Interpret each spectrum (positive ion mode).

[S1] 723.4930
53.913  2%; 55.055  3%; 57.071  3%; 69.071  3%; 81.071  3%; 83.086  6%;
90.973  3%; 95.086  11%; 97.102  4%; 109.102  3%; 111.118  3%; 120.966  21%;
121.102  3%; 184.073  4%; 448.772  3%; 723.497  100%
Tentative composition C39H73NaO8P+. Class: Glycerophospholipids. Estimated probability 0.80. tR 26.4 min.
Fragment ions: m/z 55.055 C4H7+ | m/z 57.071 C4H9+ | m/z 69.071 C5H9+ | m/z 81.071 C6H9+ | m/z 83.086 C6H11+ | m/z 95.086 C7H11+ | m/z 97.102 C7H13+ | m/z 109.102 C8H13+ | m/z 111.118 C8H15+ | m/z 121.102 C9H13+ | m/z 723.497 precursor

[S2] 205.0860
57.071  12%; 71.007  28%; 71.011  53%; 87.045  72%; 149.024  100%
Tentatively Monobutyl phthalate, CCCCOC(=O)c1ccccc1C(=O)O or a related isomer (C12H14O4, [M+H-H2O]+). Estimated probability 0.58. tR 26.5 min.
Fragment ions: m/z 57.071 C4H9+ | m/z 87.045 C4H7O2+ | m/z 149.024 C8H5O3+ loss of C4H8
Chance of each structure for C12H14O4 [M+H-H2O]+: 27% Monobutyl phthalate, CCCCOC(=O)c1ccccc1C(=O)O | 10% Diethyl phthalate, CCOC(=O)c1ccccc1C(=O)OCC | 63% none of these

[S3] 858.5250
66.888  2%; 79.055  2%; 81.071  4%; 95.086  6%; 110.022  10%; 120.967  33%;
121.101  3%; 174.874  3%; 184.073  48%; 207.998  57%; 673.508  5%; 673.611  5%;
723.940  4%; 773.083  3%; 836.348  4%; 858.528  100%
Likely formula C46H78NO10P ([M+Na]+, ion C46H78NNaO10P+). Class: Glycerophospholipids. Estimated probability 0.90. tR 26.5 min.
Fragment ions: m/z 79.055 C6H7+ | m/z 81.071 C6H9+ | m/z 95.086 C7H11+ | m/z 110.022 C3H5NNaO2+ | m/z 121.101 C9H13+ | m/z 207.998 C3H8NNaO6P+ | m/z 673.508 C41H69O7+ | m/z 858.528 precursor

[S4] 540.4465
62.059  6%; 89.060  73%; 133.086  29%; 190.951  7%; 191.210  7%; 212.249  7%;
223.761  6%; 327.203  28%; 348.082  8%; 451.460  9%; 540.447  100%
Tentatively CCCCCCCCCCCCCCOCCOCCOCCOCCOCCOCCOCCO or a related isomer (C28H58O8, [M+NH4]+). Class: Organooxygen compounds. Estimated probability 0.57. tR 26.5 min.
Fragment ions: m/z 327.203 C14H31O8+ | m/z 540.447 precursor
Chance of each structure for C28H58O8 [M+NH4]+: 57% CCCCCCCCCCCCCCOCCOCCOCCOCCOCCOCCOCCO | 43% none of these

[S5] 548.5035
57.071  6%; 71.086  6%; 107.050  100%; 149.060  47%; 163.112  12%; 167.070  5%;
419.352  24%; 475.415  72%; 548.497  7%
Likely Irganox 1076, CCCCCCCCCCCCCCCCCCOC(=O)CCc1cc(C(C)(C)C)c(O)c(C(C)(C)C)c1 or a close isomer (C35H62O3, [M+NH4]+). Estimated probability 0.72. tR 26.5 min.
Fragment ions: m/z 57.071 C4H9+ | m/z 71.086 C5H11+ | m/z 107.050 C7H7O+ | m/z 149.060 C9H9O2+ | m/z 163.112 C11H15O+ | m/z 167.070 C9H11O3+ | m/z 475.415 C31H55O3+ loss of C4H11N
Chance of each structure for C35H62O3 [M+NH4]+: 72% Irganox 1076, CCCCCCCCCCCCCCCCCCOC(=O)CCc1cc(C(C)(C)C)c(O)c(C(C)(C)C)c1 | 5% octadecyl 3-(2,3-ditert-butyl-4-hydroxyphenyl)propanoate, CCCCCCCCCCCCCCCCCCOC(=O)CCc1ccc(O)c(C(C)(C)C)c1C(C)(C)C | 23% none of these

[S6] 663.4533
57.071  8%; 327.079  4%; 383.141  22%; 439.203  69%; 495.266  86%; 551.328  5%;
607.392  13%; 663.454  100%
Likely Tris(2,4-di-tert-butylphenyl)phosphate, CC(C)(C)c1ccc(OP(=O)(Oc2ccc(C(C)(C)C)cc2C(C)(C)C)Oc2ccc(C(C)(C)C)cc2C(C)(C)C)c(C(C)(C)C)c1 or a close isomer (C42H63O4P, [M+H]+). Estimated probability 0.82. tR 26.5 min.
Fragment ions: m/z 57.071 C4H9+ | m/z 327.079 C18H16O4P+ | m/z 383.141 C22H24O4P+ | m/z 439.203 C26H32O4P+ | m/z 495.266 C30H40O4P+ | m/z 607.392 C38H56O4P+ loss of C4H8 | m/z 663.454 precursor
Chance of each structure for C42H63O4P [M+H]+: 43% Tris(2,4-di-tert-butylphenyl)phosphate, CC(C)(C)c1ccc(OP(=O)(Oc2ccc(C(C)(C)C)cc2C(C)(C)C)Oc2ccc(C(C)(C)C)cc2C(C)(C)C)c(C(C)(C)C)c1 | 3% tris(3,5-ditert-butylphenyl) phosphate, CC(C)(C)c1cc(OP(=O)(Oc2cc(C(C)(C)C)cc(C(C)(C)C)c2)Oc2cc(C(C)(C)C)cc(C(C)(C)C)c2)cc(C(C)(C)C)c1 | 54% none of these

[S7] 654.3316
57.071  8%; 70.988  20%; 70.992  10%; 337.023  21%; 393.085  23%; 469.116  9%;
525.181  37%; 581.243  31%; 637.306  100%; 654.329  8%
Tentatively CC(C)(C)c1ccc(OP2(=O)OCC3(CO2)COP(=O)(Oc2ccc(C(C)(C)C)cc2C(C)(C)C)OC3)c(C(C)(C)C)c1 (C33H50O8P2, [M+NH4]+). Estimated probability 0.64. tR 26.5 min.
Fragment ions: m/z 57.071 C4H9+ | m/z 525.181 C25H35O8P2+ | m/z 581.243 C29H43O8P2+ loss of C4H11N | m/z 637.306 C33H51O8P2+ loss of NH3 | m/z 654.329 precursor
Chance of each structure for C33H50O8P2 [M+NH4]+: 64% CC(C)(C)c1ccc(OP2(=O)OCC3(CO2)COP(=O)(Oc2ccc(C(C)(C)C)cc2C(C)(C)C)OC3)c(C(C)(C)C)c1 | 36% none of these

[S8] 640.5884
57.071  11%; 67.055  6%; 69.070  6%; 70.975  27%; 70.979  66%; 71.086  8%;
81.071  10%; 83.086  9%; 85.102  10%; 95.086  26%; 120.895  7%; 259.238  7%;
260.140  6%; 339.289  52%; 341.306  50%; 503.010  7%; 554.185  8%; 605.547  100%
Composition C39H78NO5+; not identified further. tR 26.5 min.

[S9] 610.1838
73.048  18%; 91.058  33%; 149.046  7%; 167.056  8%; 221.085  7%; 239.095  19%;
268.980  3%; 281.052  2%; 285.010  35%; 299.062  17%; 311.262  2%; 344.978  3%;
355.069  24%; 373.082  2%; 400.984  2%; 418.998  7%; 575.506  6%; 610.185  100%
Reads as siloxane background ion. Estimated probability 0.95. tR 26.5 min.

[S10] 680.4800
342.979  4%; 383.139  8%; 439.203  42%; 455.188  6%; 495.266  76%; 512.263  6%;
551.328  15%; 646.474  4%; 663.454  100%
Tentative composition C42H67NO4P+. This ion alone may not settle the call. Estimated probability 0.66. tR 26.6 min.
Fragment ions: m/z 495.266 C30H40O4P+ | m/z 663.454 C42H64O4P+ loss of NH3

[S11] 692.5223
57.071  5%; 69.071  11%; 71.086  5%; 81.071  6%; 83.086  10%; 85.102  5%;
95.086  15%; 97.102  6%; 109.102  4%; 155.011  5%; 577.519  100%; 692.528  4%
Composition C37H75NO8P+; not identified further. tR 26.6 min.

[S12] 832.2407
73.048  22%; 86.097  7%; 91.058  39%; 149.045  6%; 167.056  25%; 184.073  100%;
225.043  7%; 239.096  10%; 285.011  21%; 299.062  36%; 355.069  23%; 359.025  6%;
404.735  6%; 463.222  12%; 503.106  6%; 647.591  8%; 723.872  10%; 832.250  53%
Reads as siloxane background ion. Estimated probability 0.95. tR 26.7 min.

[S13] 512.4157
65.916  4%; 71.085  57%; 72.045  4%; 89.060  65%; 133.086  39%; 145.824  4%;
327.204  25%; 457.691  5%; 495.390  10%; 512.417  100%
Tentatively Dodecylheptaglycol, CCCCCCCCCCCCOCCOCCOCCOCCOCCOCCOCCO or a related isomer (C26H54O8, [M+NH4]+). Class: Organooxygen compounds. Estimated probability 0.52. tR 26.7 min.
Fragment ions: m/z 89.060 C4H9O2+ | m/z 133.086 C6H13O3+ | m/z 327.204 C14H31O8+ | m/z 495.390 C26H55O8+ loss of NH3 | m/z 512.417 precursor
Chance of each structure for C26H54O8 [M+NH4]+: 40% Dodecylheptaglycol, CCCCCCCCCCCCOCCOCCOCCOCCOCCOCCOCCO | 60% none of these

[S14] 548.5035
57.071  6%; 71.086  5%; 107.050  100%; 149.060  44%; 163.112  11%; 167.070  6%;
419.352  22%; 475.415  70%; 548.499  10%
Likely Irganox 1076, CCCCCCCCCCCCCCCCCCOC(=O)CCc1cc(C(C)(C)C)c(O)c(C(C)(C)C)c1 or a close isomer (C35H62O3, [M+NH4]+). Class: Fatty Acyls. Estimated probability 0.72. tR 26.7 min.
Fragment ions: m/z 57.071 C4H9+ | m/z 71.086 C5H11+ | m/z 107.050 C7H7O+ | m/z 149.060 C9H9O2+ | m/z 163.112 C11H15O+ | m/z 167.070 C9H11O3+ | m/z 419.352 C27H47O3+ | m/z 475.415 C31H55O3+ loss of C4H11N
Chance of each structure for C35H62O3 [M+NH4]+: 72% Irganox 1076, CCCCCCCCCCCCCCCCCCOC(=O)CCc1cc(C(C)(C)C)c(O)c(C(C)(C)C)c1 | 5% octadecyl 3-(2,3-ditert-butyl-4-hydroxyphenyl)propanoate, CCCCCCCCCCCCCCCCCCOC(=O)CCc1ccc(O)c(C(C)(C)C)c1C(C)(C)C | 23% none of these

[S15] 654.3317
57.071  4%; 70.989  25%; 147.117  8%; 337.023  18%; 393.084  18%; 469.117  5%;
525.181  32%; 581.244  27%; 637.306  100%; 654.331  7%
Tentatively CC(C)(C)c1ccc(OP2(=O)OCC3(CO2)COP(=O)(Oc2ccc(C(C)(C)C)cc2C(C)(C)C)OC3)c(C(C)(C)C)c1 (C33H50O8P2, [M+NH4]+). Estimated probability 0.63. tR 26.7 min.
Fragment ions: m/z 57.071 C4H9+ | m/z 147.117 C11H15+ | m/z 525.181 C25H35O8P2+ | m/z 581.244 C29H43O8P2+ loss of C4H11N | m/z 637.306 C33H51O8P2+ loss of NH3 | m/z 654.331 precursor
Chance of each structure for C33H50O8P2 [M+NH4]+: 63% CC(C)(C)c1ccc(OP2(=O)OCC3(CO2)COP(=O)(Oc2ccc(C(C)(C)C)cc2C(C)(C)C)OC3)c(C(C)(C)C)c1 | 37% none of these

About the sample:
Organism: Mus musculus
Mass spectrometer: Q Exactive
Sample: material: whole brain; method: reverse phase LC, Q Exactive, positive mode; genotype: wild type; extract: chloroform lipid extract, 3x diluted
Dataset: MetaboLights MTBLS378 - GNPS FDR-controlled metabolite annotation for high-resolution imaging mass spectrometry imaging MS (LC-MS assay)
